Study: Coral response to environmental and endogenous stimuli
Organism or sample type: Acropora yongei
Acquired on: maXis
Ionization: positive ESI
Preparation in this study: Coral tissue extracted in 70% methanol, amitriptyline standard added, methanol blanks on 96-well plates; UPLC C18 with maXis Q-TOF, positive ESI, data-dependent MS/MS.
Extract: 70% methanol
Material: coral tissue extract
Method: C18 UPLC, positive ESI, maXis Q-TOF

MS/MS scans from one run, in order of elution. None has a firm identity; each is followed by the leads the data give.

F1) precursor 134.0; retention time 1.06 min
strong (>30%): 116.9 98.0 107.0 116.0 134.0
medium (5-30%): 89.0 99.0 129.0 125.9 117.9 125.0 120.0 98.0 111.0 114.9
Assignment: Likely inorganic or metal-containing ion.

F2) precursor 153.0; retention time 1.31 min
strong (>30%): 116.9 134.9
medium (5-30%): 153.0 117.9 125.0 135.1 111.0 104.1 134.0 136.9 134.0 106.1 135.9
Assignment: Likely inorganic or metal-containing ion.

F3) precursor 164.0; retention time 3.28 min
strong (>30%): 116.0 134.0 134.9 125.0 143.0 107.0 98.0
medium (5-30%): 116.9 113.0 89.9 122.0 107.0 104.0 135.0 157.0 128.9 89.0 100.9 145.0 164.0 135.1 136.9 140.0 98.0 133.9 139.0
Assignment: Likely inorganic or metal-containing ion.

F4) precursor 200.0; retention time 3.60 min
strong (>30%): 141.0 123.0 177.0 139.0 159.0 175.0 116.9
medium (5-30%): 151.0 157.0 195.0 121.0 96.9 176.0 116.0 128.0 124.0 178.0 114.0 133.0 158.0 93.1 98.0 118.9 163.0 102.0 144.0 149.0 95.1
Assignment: Likely inorganic or metal-containing ion. A better scan would help confirm this.

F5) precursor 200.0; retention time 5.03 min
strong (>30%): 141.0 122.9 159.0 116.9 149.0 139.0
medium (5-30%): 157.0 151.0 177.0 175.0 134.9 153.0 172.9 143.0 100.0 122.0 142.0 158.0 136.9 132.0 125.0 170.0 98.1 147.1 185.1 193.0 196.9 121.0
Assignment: Likely inorganic or metal-containing ion. A better scan would help confirm this.

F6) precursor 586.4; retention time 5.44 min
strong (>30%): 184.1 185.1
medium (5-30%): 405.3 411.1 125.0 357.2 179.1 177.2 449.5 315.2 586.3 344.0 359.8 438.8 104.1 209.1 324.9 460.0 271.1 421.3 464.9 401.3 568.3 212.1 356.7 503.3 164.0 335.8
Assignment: Tentatively the lipid PC 22:4 (C30H52NO8P, [M+H]+).

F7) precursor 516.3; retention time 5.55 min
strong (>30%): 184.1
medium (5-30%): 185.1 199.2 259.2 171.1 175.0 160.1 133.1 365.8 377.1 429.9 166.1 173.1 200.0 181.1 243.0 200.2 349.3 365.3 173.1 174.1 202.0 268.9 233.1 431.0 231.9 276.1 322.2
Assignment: Tentative composition C26H47NO7P+. A better scan would help confirm this.

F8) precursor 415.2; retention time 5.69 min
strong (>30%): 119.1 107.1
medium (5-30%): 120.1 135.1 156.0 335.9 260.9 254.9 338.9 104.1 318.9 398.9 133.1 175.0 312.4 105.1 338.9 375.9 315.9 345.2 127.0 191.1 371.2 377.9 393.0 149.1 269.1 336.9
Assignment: Tentative composition C24H31O6+. A better scan would help confirm this.

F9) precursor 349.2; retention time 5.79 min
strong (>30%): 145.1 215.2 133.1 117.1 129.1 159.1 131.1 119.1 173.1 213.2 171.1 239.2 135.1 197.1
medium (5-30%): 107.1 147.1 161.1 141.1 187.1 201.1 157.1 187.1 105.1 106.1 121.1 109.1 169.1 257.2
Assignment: Tentative composition C21H33O4+. A better scan would help confirm this.

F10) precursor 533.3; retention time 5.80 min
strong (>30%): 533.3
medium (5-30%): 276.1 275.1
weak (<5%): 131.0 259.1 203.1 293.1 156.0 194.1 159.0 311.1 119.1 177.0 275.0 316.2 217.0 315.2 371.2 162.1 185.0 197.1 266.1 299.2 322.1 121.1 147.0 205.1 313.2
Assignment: Tentative composition C27H42NaO9+. Another ion of the same compound would help confirm this.

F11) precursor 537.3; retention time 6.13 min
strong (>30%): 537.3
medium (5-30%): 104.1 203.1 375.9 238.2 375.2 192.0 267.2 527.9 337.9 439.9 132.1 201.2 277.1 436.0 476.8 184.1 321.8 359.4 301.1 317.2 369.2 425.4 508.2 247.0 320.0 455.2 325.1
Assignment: Tentative composition C24H52NaO7P2+. Another ion of the same compound would help confirm this.

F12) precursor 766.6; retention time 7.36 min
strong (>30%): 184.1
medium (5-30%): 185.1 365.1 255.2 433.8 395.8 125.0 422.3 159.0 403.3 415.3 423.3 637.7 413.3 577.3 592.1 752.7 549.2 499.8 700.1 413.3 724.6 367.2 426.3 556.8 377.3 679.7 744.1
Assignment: Tentative composition C44H81NO7P+. Likely class: Glycerophospholipids.

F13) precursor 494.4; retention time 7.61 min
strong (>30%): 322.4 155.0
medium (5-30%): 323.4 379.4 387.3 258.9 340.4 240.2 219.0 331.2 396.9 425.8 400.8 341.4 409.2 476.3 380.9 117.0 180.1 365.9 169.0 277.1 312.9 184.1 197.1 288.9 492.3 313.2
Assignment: Tentative composition C25H53NO6P+. A better scan would help confirm this.

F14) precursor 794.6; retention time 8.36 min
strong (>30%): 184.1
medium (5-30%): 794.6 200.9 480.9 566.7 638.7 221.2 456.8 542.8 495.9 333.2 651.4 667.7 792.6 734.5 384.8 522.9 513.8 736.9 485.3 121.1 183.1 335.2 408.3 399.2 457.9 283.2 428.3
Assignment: Tentative composition C46H85NO7P+.

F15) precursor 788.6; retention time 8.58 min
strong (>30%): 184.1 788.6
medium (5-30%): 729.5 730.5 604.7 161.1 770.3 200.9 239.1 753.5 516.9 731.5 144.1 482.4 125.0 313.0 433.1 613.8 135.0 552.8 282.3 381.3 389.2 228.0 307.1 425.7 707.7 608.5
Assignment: Tentative composition C44H80NNaO7P+. Another ion of the same compound would help confirm this.

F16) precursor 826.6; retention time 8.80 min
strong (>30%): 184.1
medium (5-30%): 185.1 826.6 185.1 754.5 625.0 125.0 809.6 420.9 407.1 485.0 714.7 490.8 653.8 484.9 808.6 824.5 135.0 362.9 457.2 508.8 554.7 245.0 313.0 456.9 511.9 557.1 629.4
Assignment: Tentatively the lipid PC 38:4;O (C46H84NO9P, [M+H]+). A better scan would help confirm this.

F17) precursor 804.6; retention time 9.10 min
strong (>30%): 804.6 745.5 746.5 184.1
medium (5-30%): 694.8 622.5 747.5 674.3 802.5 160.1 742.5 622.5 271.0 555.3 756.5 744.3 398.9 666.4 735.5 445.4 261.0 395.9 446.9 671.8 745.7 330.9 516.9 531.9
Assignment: Tentative composition C44H80NNaO8P+. Another ion of the same compound would help confirm this.

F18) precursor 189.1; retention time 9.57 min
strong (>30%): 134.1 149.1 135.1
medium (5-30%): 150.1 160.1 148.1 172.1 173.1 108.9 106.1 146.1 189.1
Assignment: The ion is C12H17N2+.

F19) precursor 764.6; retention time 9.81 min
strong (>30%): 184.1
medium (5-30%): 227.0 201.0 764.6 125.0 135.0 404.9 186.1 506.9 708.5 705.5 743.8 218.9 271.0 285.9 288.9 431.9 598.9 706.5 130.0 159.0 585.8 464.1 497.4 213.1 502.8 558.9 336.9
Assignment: Tentative composition C44H79NO7P+.
